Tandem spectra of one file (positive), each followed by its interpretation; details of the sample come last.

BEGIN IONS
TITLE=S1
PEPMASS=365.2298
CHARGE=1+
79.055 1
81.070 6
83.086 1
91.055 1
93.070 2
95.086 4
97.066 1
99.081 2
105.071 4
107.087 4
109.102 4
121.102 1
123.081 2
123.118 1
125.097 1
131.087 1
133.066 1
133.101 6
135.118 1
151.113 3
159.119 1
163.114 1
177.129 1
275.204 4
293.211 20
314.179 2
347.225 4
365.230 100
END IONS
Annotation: Ion C19H34NaO5+, likely [M+Na]+ of C19H34O5; structure open. This ion alone may not settle the call. Estimated probability 0.84. It comes off at 4.9 min.
Peaks: 79.055 C6H7+ | 81.070 C6H9+ | 83.086 C6H11+ | 91.055 C7H7+ | 93.070 C7H9+ | 95.086 C7H11+ | 97.066 C6H9O+ | 99.081 C6H11O+ | 107.087 C8H11+ | 123.081 C8H11O+ | 123.118 C9H15+ | 131.087 C10H11+ | 133.066 C9H9O+ | 133.101 C10H13+ | 293.211 C18H29O3+ | 365.230 C19H34NaO5+ precursor

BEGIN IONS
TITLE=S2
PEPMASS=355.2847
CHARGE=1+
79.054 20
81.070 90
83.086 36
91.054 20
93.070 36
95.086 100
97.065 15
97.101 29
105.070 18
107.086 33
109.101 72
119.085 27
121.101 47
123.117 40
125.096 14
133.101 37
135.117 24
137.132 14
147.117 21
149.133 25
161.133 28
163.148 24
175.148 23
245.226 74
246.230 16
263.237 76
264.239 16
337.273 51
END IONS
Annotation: Ion C21H39O4+, likely [M+H]+ of C21H38O4; structure open. Estimated probability 0.95. It comes off at 5.0 min.
Peaks: 79.054 C6H7+ | 81.070 C6H9+ | 83.086 C6H11+ | 91.054 C7H7+ | 93.070 C7H9+ | 95.086 C7H11+ | 97.065 C6H9O+ | 97.101 C7H13+ | 105.070 C8H9+ | 107.086 C8H11+ | 109.101 C8H13+ | 119.085 C9H11+ | 121.101 C9H13+ | 123.117 C9H15+ | 125.096 C8H13O+ | 133.101 C10H13+ | 135.117 C10H15+ | 137.132 C10H17+ | 147.117 C11H15+ | 149.133 C11H17+ | 161.133 C12H17+ | 163.148 C12H19+ | 175.148 C13H19+ | 245.226 C18H29+ | 263.237 C18H31O+ | 337.273 C21H37O3+

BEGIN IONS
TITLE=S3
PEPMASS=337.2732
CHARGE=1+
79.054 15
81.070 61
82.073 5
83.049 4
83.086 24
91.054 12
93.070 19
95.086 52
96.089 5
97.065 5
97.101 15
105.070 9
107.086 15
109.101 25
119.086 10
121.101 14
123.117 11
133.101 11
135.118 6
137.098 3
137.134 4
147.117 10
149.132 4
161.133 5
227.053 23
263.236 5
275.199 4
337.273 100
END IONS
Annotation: Tentatively the lipid MG 18:2 (C21H38O4, [M+H-H2O]+). Estimated probability 0.58. It comes off at 4.9 min.
Peaks: 79.054 C6H7+ | 81.070 C6H9+ | 83.049 C5H7O+ | 83.086 C6H11+ | 91.054 C7H7+ | 93.070 C7H9+ | 95.086 C7H11+ | 97.065 C6H9O+ | 97.101 C7H13+ | 105.070 C8H9+ | 107.086 C8H11+ | 109.101 C8H13+ | 119.086 C9H11+ | 121.101 C9H13+ | 123.117 C9H15+ | 133.101 C10H13+ | 147.117 C11H15+ | 149.132 C11H17+ | 161.133 C12H17+ | 263.236 C18H31O+ | 275.199 C18H27O2+ | 337.273 C21H37O3+ precursor

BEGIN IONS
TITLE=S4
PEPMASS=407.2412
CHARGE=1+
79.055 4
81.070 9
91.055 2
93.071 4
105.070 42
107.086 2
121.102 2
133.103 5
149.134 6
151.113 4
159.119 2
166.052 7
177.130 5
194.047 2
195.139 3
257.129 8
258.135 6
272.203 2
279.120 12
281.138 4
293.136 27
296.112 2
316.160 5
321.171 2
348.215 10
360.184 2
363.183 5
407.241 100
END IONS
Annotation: Ion formula probably C21H36NaO6+. Estimated probability 0.57. It comes off at 4.9 min.
Chance of each structure for C21H36O6 [M+Na]+: CC1=CCCC(C)(OC2OC(CO)C(O)C(O)C2O)C=CC(C(C)C)CC1: 14% | none of these: 86%
Peaks: 81.070 C6H9+ | 91.055 C7H7+ | 93.071 C7H9+ | 105.070 C8H9+ | 107.086 C8H11+ | 121.102 C9H13+ | 279.120 C13H20NaO5+ | 281.138 C15H21O5+ | 293.136 C14H22NaO5+ | 407.241 C21H36NaO6+ precursor

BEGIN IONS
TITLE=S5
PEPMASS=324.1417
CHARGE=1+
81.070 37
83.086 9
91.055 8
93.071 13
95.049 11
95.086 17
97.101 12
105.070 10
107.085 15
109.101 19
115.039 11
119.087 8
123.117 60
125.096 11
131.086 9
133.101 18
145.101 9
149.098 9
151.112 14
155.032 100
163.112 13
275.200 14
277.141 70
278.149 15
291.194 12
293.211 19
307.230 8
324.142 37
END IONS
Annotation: Ion C14H23NNaO6+, likely [M+Na]+ of C14H23NO6; structure open. Estimated probability 0.79. It comes off at 4.9 min.
Peaks: 81.070 C6H9+ | 83.086 C6H11+ | 91.055 C7H7+ | 93.071 C7H9+ | 95.049 C6H7O+ | 95.086 C7H11+ | 97.101 C7H13+ | 105.070 C8H9+ | 107.085 C8H11+ | 109.101 C8H13+ | 115.039 C5H7O3+ | 123.117 C9H15+ | 125.096 C8H13O+ | 131.086 C10H11+ | 133.101 C10H13+ | 145.101 C11H13+ | 151.112 C10H15O+ | 155.032 C5H8NaO4+ | 163.112 C11H15O+ | 324.142 C14H23NNaO6+ precursor

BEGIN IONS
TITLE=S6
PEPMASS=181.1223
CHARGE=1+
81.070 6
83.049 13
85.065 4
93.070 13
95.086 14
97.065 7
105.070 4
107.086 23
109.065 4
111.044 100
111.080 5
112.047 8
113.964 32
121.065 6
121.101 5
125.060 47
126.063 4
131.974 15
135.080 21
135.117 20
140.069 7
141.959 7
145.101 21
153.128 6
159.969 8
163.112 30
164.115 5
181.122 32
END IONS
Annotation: Ion C11H17O2+, likely [M+H]+ of C11H16O2; structure open. Estimated probability 0.75. It comes off at 4.9 min.
Peaks: 81.070 C6H9+ | 83.049 C5H7O+ | 85.065 C5H9O+ | 93.070 C7H9+ | 95.086 C7H11+ | 97.065 C6H9O+ | 107.086 C8H11+ | 109.065 C7H9O+ | 111.044 C6H7O2+ | 111.080 C7H11O+ | 121.065 C8H9O+ | 121.101 C9H13+ | 125.060 C7H9O2+ | 135.080 C9H11O+ | 135.117 C10H15+ | 145.101 C11H13+ | 153.128 C10H17O+ | 163.112 C11H15O+ | 181.122 C11H17O2+ precursor

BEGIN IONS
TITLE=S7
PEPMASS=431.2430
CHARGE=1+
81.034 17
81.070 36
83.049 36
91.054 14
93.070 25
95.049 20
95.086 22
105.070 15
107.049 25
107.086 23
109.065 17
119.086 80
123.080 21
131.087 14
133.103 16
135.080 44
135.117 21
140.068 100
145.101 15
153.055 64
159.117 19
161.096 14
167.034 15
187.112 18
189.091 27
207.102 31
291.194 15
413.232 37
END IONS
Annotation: Ion C25H35O6+, likely [M+H]+ of C25H34O6; structure open. Estimated probability 0.91. It comes off at 5.0 min.
Peaks: 81.034 C5H5O+ | 81.070 C6H9+ | 83.049 C5H7O+ | 91.054 C7H7+ | 93.070 C7H9+ | 95.049 C6H7O+ | 95.086 C7H11+ | 105.070 C8H9+ | 107.049 C7H7O+ | 107.086 C8H11+ | 109.065 C7H9O+ | 119.086 C9H11+ | 123.080 C8H11O+ | 135.080 C9H11O+ | 135.117 C10H15+ | 145.101 C11H13+ | 153.055 C8H9O3+ | 159.117 C12H15+ | 161.096 C11H13O+ | 167.034 C8H7O4+ | 187.112 C13H15O+ | 189.091 C12H13O2+ | 207.102 C12H15O3+ | 291.194 C18H27O3+ | 413.232 C25H33O5+

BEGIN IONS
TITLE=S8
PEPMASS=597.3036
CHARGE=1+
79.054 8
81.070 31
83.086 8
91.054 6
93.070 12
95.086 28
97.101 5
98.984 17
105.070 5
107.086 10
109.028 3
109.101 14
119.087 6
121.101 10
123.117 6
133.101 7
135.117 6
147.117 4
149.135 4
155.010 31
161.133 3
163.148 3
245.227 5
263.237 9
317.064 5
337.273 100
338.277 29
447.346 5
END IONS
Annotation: Tentatively the lipid LPI 18:2 (C27H49O12P, [M+H]+). Estimated probability 0.64. It comes off at 4.9 min.
Peaks: 79.054 C6H7+ | 81.070 C6H9+ | 83.086 C6H11+ | 91.054 C7H7+ | 93.070 C7H9+ | 95.086 C7H11+ | 97.101 C7H13+ | 98.984 H4O4P+ | 105.070 C8H9+ | 107.086 C8H11+ | 109.101 C8H13+ | 121.101 C9H13+ | 123.117 C9H15+ | 133.101 C10H13+ | 135.117 C10H15+ | 147.117 C11H15+ | 155.010 C3H8O5P+ | 245.227 C18H29+ | 263.237 C18H31O+ | 337.273 C21H37O3+

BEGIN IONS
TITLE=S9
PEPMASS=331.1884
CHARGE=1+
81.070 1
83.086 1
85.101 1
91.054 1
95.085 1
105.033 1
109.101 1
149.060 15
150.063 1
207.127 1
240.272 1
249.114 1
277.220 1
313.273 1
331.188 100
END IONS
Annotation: [M+Na]+ of C18H28O4; best candidate, uncertain: 2-(2-heptoxyethoxy)ethyl benzoate, CCCCCCCOCCOCCOC(=O)c1ccccc1. Estimated probability 0.64. It comes off at 5.0 min.
Chance of each structure for C18H28O4 [M+Na]+: 2-(2-heptoxyethoxy)ethyl benzoate, CCCCCCCOCCOCCOC(=O)c1ccccc1: 64% | none of these: 36%
Peaks: 81.070 C6H9+ | 83.086 C6H11+ | 85.101 C6H13+ | 91.054 C7H7+ | 95.085 C7H11+ | 105.033 C7H5O+ | 109.101 C8H13+ | 149.060 C9H9O2+ | 331.188 C18H28NaO4+ precursor

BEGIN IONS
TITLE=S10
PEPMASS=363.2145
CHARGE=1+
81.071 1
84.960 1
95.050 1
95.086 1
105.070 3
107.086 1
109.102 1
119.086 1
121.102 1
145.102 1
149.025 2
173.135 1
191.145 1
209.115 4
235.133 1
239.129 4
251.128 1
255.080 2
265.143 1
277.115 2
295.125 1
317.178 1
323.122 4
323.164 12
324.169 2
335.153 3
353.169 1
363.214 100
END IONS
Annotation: The ion is C19H32NaO5+. This scan alone may not settle the call. It comes off at 5.0 min.

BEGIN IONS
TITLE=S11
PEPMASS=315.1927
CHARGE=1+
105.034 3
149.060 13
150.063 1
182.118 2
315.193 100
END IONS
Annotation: [M+Na]+ of C18H28O3; best candidate, uncertain: 2-nonoxyethyl benzoate, CCCCCCCCCOCCOC(=O)c1ccccc1. Estimated probability 0.68. It comes off at 5.0 min.
Chance of each structure for C18H28O3 [M+Na]+: 2-nonoxyethyl benzoate, CCCCCCCCCOCCOC(=O)c1ccccc1: 68% | none of these: 32%
Peaks: 105.034 C7H5O+ | 149.060 C9H9O2+ | 315.193 C18H28NaO3+ precursor

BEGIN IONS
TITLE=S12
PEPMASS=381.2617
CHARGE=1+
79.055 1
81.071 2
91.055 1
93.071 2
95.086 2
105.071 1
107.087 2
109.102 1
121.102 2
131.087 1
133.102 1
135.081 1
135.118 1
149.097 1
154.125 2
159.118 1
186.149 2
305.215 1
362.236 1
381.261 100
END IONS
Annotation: Ion formula probably C20H38NaO5+. This ion alone may not settle the call. It comes off at 5.0 min.

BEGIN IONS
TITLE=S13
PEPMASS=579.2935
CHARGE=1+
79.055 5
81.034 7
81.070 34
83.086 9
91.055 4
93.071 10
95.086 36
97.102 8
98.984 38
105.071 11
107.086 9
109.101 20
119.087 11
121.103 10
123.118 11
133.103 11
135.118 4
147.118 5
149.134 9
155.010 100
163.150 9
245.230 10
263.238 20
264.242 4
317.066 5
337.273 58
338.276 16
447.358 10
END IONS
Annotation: Ion formula probably C27H48O11P+. Likely class: Glycerophospholipids. Estimated probability 0.81. It comes off at 4.9 min.
Peaks: 79.055 C6H7+ | 81.034 C5H5O+ | 81.070 C6H9+ | 83.086 C6H11+ | 93.071 C7H9+ | 95.086 C7H11+ | 97.102 C7H13+ | 98.984 H4O4P+ | 107.086 C8H11+ | 109.101 C8H13+ | 135.118 C10H15+ | 155.010 C3H8O5P+ | 263.238 C18H31O+ | 317.066 C16H13O7+ | 337.273 C21H37O3+

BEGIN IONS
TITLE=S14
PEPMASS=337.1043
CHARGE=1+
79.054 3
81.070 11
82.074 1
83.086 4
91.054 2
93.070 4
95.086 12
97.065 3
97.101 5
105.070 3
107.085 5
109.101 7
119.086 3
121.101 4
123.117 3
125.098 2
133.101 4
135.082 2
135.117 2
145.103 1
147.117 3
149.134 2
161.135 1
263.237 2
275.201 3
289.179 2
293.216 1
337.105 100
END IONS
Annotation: Ion C18H18NaO5+, likely [M+Na]+ of C18H18O5; structure open. Estimated probability 0.72. It comes off at 5.0 min.
Peaks: 79.054 C6H7+ | 81.070 C6H9+ | 83.086 C6H11+ | 91.054 C7H7+ | 93.070 C7H9+ | 95.086 C7H11+ | 97.065 C6H9O+ | 97.101 C7H13+ | 105.070 C8H9+ | 107.085 C8H11+ | 109.101 C8H13+ | 119.086 C9H11+ | 121.101 C9H13+ | 133.101 C10H13+ | 135.117 C10H15+ | 147.117 C11H15+ | 337.105 C18H18NaO5+ precursor

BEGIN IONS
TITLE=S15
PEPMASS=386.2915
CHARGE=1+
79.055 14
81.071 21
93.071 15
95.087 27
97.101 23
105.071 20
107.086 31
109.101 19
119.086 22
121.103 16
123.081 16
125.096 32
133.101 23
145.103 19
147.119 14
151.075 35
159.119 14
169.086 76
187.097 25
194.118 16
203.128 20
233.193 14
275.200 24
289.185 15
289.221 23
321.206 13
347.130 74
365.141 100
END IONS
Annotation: Ion formula probably C21H40NO5+. This scan alone may not settle the call. Estimated probability 0.83. It comes off at 5.0 min.
Peaks: 79.055 C6H7+ | 81.071 C6H9+ | 93.071 C7H9+ | 95.087 C7H11+ | 97.101 C7H13+ | 107.086 C8H11+ | 109.101 C8H13+ | 119.086 C9H11+ | 123.081 C8H11O+ | 125.096 C8H13O+ | 133.101 C10H13+ | 151.075 C9H11O2+ | 169.086 C9H13O3+ | 187.097 C9H15O4+ | 194.118 C11H16NO2+ | 203.128 C10H19O4+ | 275.200 C18H27O2+

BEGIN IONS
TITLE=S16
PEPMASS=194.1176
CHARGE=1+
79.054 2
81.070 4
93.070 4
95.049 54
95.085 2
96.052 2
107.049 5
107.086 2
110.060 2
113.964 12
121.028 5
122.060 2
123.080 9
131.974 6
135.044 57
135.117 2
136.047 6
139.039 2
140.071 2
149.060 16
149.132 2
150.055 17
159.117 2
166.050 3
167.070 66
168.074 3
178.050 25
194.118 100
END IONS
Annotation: The ion is C11H16NO2+. Estimated probability 0.97. It comes off at 4.9 min.
Peaks: 81.070 C6H9+ | 93.070 C7H9+ | 95.049 C6H7O+ | 107.049 C7H7O+ | 121.028 C7H5O2+ | 123.080 C8H11O+ | 135.044 C8H7O2+ | 149.060 C9H9O2+ | 150.055 C8H8NO2+ | 194.118 C11H16NO2+ precursor

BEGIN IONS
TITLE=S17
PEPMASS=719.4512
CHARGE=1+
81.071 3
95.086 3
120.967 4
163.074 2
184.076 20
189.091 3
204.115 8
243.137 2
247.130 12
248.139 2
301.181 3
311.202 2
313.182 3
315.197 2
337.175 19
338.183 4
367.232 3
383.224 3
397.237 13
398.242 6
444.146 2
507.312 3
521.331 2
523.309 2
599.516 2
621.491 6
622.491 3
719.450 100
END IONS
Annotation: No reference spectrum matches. No confident formula. Low-mass fragments fit 95.086 C7H11+, 81.071 C6H9+. It comes off at 5.0 min.

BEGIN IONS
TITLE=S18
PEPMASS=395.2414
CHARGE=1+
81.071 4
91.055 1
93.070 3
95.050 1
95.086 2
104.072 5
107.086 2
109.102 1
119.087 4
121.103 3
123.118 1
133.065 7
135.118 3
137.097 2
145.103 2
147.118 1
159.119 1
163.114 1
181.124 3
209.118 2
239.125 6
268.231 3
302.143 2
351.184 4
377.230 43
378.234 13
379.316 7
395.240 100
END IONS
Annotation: Ion C20H36NaO6+, likely [M+Na]+ of C20H36O6; structure open. Estimated probability 0.77. It comes off at 4.9 min.
Peaks: 81.071 C6H9+ | 93.070 C7H9+ | 95.086 C7H11+ | 133.065 C9H9O+ | 239.125 C11H20NaO4+ | 377.230 C20H34NaO5+ | 395.240 C20H36NaO6+ precursor

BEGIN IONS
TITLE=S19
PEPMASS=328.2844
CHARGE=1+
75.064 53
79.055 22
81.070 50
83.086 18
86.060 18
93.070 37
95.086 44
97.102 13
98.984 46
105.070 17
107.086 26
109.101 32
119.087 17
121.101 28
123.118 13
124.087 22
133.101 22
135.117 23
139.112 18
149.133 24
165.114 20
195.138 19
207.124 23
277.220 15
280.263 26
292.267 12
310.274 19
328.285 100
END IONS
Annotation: The ion is C19H38NO3+. This scan alone may not settle the call. Estimated probability 0.97. It comes off at 4.9 min.
Peaks: 79.055 C6H7+ | 81.070 C6H9+ | 83.086 C6H11+ | 86.060 C4H8NO+ | 93.070 C7H9+ | 95.086 C7H11+ | 97.102 C7H13+ | 105.070 C8H9+ | 107.086 C8H11+ | 109.101 C8H13+ | 121.101 C9H13+ | 133.101 C10H13+ | 135.117 C10H15+ | 139.112 C9H15O+ | 149.133 C11H17+ | 165.114 C10H15NO+• | 280.263 C18H34NO+ | 310.274 C19H36NO2+ | 328.285 C19H38NO3+ precursor

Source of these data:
Organism or sample type: Zea mays with Bacillus subtilis
MS platform: Q-Exactive
Preparation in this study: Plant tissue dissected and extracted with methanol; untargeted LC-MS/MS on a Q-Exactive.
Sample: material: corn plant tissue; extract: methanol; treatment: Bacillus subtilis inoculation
Dataset: Corn-Bacillus Interaction V
Accession: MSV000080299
